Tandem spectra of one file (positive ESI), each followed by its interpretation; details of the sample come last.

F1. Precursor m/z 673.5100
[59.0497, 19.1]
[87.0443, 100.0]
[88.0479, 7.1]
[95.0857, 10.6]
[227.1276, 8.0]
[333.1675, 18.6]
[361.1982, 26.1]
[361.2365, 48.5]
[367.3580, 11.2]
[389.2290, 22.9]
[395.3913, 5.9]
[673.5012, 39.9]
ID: Small ions: 95.0857 C7H11+, 87.0443 C4H7O2+, 59.0497 C3H7O+. No confident formula. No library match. Eluted at 7.1 min.

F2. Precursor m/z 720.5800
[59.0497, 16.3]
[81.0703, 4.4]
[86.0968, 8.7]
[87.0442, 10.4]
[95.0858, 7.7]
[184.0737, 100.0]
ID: Small ions: 95.0858 C7H11+, 87.0442 C4H7O2+, 86.0968 C5H12N+, 59.0497 C3H7O+. No confident formula. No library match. Eluted at 7.1 min.

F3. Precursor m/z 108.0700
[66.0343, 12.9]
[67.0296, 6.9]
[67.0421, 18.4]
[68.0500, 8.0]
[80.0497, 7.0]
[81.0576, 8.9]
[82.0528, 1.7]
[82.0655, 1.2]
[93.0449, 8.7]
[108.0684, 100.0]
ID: Small ions: 93.0449 C5H5N2+, 80.0497 C5H6N+, 68.0500 C4H6N+, 67.0296 C3H3N2+, 66.0343 C4H4N+. No confident formula. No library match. Eluted at 7.1 min.

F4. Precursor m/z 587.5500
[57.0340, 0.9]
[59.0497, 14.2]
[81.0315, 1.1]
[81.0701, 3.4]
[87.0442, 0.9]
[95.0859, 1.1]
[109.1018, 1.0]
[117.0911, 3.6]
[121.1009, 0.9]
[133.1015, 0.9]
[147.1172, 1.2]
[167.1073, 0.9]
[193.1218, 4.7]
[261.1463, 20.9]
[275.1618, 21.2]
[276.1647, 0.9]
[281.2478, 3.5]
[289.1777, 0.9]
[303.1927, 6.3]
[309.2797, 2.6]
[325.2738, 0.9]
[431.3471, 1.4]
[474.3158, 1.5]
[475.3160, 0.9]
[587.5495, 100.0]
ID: Ion formula probably C36H72N2NaO2+. Another ion of the same compound would help confirm this. Eluted at 7.2 min.

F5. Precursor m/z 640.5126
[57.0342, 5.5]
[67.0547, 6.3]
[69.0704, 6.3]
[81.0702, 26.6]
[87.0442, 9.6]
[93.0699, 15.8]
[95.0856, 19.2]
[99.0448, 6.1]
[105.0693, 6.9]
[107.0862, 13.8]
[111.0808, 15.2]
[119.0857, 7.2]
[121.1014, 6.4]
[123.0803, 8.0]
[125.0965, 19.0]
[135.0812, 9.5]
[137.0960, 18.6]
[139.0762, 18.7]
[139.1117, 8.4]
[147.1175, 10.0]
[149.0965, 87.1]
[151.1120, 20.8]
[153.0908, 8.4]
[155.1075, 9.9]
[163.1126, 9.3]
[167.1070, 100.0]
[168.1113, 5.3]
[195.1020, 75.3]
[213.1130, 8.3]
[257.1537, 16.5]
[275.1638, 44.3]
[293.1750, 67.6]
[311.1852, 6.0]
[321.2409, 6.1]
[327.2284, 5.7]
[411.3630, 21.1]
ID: Ion formula probably C37H70NO7+. Another ion of the same compound would help confirm this. Eluted at 7.2 min.
Peak assignments: m/z 57.0342 C3H5O+; m/z 67.0547 C5H7+; m/z 69.0704 C5H9+; m/z 81.0702 C6H9+; m/z 87.0442 C4H7O2+; m/z 93.0699 C7H9+; m/z 95.0856 C7H11+; m/z 99.0448 C5H7O2+; m/z 105.0693 C8H9+; m/z 107.0862 C8H11+; m/z 111.0808 C7H11O+; m/z 119.0857 C9H11+; m/z 135.0812 C9H11O+; m/z 137.0960 C9H13O+; m/z 139.0762 C8H11O2+; m/z 139.1117 C9H15O+; m/z 147.1175 C11H15+; m/z 149.0965 C10H13O+; m/z 151.1120 C10H15O+; m/z 153.0908 C9H13O2+; m/z 155.1075 C9H15O2+; m/z 163.1126 C11H15O+; m/z 167.1070 C10H15O2+; m/z 195.1020 C11H15O3+; m/z 213.1130 C11H17O4+; m/z 257.1537 C17H21O2+; m/z 275.1638 C17H23O3+; m/z 293.1750 C17H25O4+; m/z 311.1852 C17H27O5+; m/z 321.2409 C20H33O3+

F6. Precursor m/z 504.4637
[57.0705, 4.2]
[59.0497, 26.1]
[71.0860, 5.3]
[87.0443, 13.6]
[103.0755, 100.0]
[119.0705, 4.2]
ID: Tentative formulas, best first: C29H62NO5+ (score 0.68, explains 100%). Assuming C29H62NO5+: fragments: 119.0705 C5H11O3+, 103.0755 C5H11O2+, 87.0443 C4H7O2+, 71.0860 C5H11+, 59.0497 C3H7O+, 57.0705 C4H9+. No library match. Eluted at 7.2 min.

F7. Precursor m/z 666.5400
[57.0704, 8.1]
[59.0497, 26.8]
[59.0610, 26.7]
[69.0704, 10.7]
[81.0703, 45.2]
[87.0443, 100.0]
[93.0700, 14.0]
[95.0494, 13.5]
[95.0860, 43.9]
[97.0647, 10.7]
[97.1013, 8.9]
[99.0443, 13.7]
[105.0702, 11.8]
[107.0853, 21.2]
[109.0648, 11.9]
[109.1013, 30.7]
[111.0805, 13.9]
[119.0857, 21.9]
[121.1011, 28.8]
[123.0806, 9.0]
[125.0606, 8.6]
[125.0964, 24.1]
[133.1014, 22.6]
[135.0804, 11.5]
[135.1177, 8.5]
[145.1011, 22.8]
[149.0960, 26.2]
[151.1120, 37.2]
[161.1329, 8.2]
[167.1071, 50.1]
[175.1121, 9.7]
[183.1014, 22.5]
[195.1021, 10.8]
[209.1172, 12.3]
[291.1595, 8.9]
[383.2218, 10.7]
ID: Small ions: 161.1329 C12H17+, 151.1120 C10H15O+, 145.1011 C11H13+, 135.1177 C10H15+, 125.0606 C7H9O2+, 119.0857 C9H11+, 109.1013 C8H13+, 107.0853 C8H11+, 105.0702 C8H9+, 99.0443 C5H7O2+, 97.1013 C7H13+, 95.0860 C7H11+, 95.0494 C6H7O+, 93.0700 C7H9+, 87.0443 C4H7O2+, 81.0703 C6H9+, 69.0704 C5H9+, 59.0610 C2H7N2+, 59.0497 C3H7O+, 57.0704 C4H9+. No confident formula. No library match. Eluted at 7.2 min.

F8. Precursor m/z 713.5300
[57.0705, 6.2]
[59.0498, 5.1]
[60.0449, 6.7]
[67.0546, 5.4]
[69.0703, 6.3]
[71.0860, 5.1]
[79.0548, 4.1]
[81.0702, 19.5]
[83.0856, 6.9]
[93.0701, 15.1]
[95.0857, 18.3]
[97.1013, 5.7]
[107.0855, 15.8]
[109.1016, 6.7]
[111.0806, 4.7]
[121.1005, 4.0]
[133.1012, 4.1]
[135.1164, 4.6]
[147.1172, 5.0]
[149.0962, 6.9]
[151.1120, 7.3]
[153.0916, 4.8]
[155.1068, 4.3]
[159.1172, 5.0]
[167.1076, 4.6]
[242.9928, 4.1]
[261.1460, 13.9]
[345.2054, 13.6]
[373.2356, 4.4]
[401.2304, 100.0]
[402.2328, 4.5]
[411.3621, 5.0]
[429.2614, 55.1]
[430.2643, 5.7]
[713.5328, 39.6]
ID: Small ions: 159.1172 C12H15+, 151.1120 C10H15O+, 109.1016 C8H13+, 107.0855 C8H11+, 97.1013 C7H13+, 95.0857 C7H11+, 93.0701 C7H9+, 83.0856 C6H11+, 81.0702 C6H9+, 71.0860 C5H11+, 69.0703 C5H9+, 67.0546 C5H7+, 60.0449 C2H6NO+, 59.0498 C3H7O+, 57.0705 C4H9+. Tentative formulas, best first: C39H73N2O9+ (score 0.18, explains 97%). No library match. Eluted at 7.2 min.

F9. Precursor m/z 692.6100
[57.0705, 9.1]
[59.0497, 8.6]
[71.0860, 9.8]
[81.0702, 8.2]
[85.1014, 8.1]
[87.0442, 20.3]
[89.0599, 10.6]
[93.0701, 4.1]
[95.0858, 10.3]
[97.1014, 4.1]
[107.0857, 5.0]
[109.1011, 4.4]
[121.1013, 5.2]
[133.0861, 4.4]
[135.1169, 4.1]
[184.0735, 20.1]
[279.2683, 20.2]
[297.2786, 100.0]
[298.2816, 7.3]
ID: Small ions: 95.0858 C7H11+, 89.0599 C4H9O2+, 87.0442 C4H7O2+, 85.1014 C6H13+, 81.0702 C6H9+, 71.0860 C5H11+, 59.0497 C3H7O+, 57.0705 C4H9+. No confident formula. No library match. Eluted at 7.2 min.

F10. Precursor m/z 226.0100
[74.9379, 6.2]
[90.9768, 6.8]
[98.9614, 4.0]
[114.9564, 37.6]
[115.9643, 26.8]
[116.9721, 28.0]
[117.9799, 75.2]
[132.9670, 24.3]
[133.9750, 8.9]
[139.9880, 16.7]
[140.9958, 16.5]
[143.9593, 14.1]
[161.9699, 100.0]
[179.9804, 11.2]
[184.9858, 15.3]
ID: Reads as inorganic or metal-containing ion. Eluted at 7.2 min.

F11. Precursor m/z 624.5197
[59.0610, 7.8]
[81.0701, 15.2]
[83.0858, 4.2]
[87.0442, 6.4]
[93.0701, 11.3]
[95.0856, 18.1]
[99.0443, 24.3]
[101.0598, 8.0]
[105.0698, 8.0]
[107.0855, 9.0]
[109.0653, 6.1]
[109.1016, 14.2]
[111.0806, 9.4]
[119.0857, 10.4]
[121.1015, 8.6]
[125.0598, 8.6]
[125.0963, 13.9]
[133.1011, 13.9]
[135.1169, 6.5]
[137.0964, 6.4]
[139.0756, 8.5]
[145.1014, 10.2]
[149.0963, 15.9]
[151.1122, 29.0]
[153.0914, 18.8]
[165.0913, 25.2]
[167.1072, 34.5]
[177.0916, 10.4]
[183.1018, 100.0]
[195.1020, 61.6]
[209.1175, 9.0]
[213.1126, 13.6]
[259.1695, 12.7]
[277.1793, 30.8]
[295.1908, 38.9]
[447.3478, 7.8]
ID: Ion formula probably C37H70NO6+. Eluted at 7.2 min.
Peak assignments: m/z 81.0701 C6H9+; m/z 83.0858 C6H11+; m/z 87.0442 C4H7O2+; m/z 93.0701 C7H9+; m/z 95.0856 C7H11+; m/z 99.0443 C5H7O2+; m/z 101.0598 C5H9O2+; m/z 105.0698 C8H9+; m/z 107.0855 C8H11+; m/z 109.0653 C7H9O+; m/z 109.1016 C8H13+; m/z 111.0806 C7H11O+; m/z 119.0857 C9H11+; m/z 125.0598 C7H9O2+; m/z 135.1169 C10H15+; m/z 137.0964 C9H13O+; m/z 139.0756 C8H11O2+; m/z 145.1014 C11H13+; m/z 149.0963 C10H13O+; m/z 151.1122 C10H15O+; m/z 153.0914 C9H13O2+; m/z 165.0913 C10H13O2+; m/z 167.1072 C10H15O2+; m/z 177.0916 C11H13O2+; m/z 183.1018 C10H15O3+; m/z 195.1020 C11H15O3+; m/z 209.1175 C12H17O3+; m/z 213.1126 C11H17O4+; m/z 259.1695 C17H23O2+; m/z 277.1793 C17H25O3+; m/z 295.1908 C17H27O4+

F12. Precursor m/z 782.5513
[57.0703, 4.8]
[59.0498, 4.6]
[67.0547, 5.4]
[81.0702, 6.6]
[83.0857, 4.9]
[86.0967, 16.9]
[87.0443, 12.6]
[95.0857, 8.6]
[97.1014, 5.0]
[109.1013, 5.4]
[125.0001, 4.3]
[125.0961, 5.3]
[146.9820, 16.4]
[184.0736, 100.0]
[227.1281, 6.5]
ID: Small ions: 109.1013 C8H13+, 97.1014 C7H13+, 95.0857 C7H11+, 87.0443 C4H7O2+, 86.0967 C5H12N+, 81.0702 C6H9+, 67.0547 C5H7+. No confident formula. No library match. Eluted at 7.2 min.

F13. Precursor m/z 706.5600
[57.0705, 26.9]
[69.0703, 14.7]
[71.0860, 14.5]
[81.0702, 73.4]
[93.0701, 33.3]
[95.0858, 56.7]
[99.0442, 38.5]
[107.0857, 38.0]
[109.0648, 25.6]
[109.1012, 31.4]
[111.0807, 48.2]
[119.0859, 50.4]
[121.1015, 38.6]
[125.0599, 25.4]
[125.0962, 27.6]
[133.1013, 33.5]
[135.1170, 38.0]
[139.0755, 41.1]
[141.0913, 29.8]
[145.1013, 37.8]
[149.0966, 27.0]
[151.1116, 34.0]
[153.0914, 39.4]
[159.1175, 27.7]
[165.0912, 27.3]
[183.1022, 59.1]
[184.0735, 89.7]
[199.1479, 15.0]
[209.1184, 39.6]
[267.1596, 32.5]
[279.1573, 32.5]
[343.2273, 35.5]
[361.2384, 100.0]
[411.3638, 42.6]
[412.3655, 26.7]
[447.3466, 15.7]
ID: Small ions: 159.1175 C12H15+, 149.0966 C10H13O+, 145.1013 C11H13+, 141.0913 C8H13O2+, 135.1170 C10H15+, 119.0859 C9H11+, 111.0807 C7H11O+, 109.1012 C8H13+, 107.0857 C8H11+, 95.0858 C7H11+, 93.0701 C7H9+, 81.0702 C6H9+, 71.0860 C5H11+, 69.0703 C5H9+, 57.0705 C4H9+. No confident formula. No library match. Eluted at 7.2 min.

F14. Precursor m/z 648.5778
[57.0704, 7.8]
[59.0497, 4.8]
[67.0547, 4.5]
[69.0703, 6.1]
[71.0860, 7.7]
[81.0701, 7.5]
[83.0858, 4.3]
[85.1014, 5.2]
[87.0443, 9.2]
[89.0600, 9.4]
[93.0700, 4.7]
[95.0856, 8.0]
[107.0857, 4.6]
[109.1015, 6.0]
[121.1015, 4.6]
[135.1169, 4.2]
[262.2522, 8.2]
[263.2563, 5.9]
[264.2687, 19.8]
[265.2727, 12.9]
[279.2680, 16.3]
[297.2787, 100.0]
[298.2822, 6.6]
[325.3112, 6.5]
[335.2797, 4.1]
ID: Small ions: 109.1015 C8H13+, 95.0856 C7H11+, 89.0600 C4H9O2+, 87.0443 C4H7O2+, 85.1014 C6H13+, 81.0701 C6H9+, 71.0860 C5H11+, 69.0703 C5H9+, 57.0704 C4H9+. Tentative formulas, best first: C37H78NO7+ (score 0.48, explains 86%). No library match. Eluted at 7.2 min.

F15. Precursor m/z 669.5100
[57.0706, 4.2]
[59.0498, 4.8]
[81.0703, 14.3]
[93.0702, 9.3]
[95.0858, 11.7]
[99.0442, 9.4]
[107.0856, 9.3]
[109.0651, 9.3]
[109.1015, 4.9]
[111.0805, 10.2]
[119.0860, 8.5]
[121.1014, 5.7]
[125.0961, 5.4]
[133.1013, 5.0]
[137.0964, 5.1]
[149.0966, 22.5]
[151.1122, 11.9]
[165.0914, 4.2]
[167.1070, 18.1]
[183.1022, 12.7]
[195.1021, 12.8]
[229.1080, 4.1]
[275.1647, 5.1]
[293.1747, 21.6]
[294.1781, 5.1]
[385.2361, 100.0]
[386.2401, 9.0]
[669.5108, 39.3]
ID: Tentative formulas, best first: C42H69O6+ (score 0.73, explains 93%). If right, neutral C42H68O6, [M+H]+. Assuming C42H69O6+: assigned ions: 385.2361 C24H33O4+, 293.1747 C17H25O4+, 275.1647 C17H23O3+, 229.1080 C11H17O5+, 195.1021 C11H15O3+, 183.1022 C10H15O3+, 167.1070 C10H15O2+, 165.0914 C10H13O2+, 151.1122 C10H15O+, 149.0966 C10H13O+, 137.0964 C9H13O+, 119.0860 C9H11+, 111.0805 C7H11O+, 109.1015 C8H13+, 109.0651 C7H9O+, 107.0856 C8H11+, 99.0442 C5H7O2+, 95.0858 C7H11+, 93.0702 C7H9+, 81.0703 C6H9+, 59.0498 C3H7O+, 57.0706 C4H9+. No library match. Eluted at 7.2 min.

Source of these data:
Sample origin: Homo sapiens
Instrument: Q Exactive
This injection: extract: ethanol-water (9:1); method: C18 positive ESI, Q Exactive; clinical group: healthy; material: nasal cavity
Study: Amerindians UrbanizationGradient
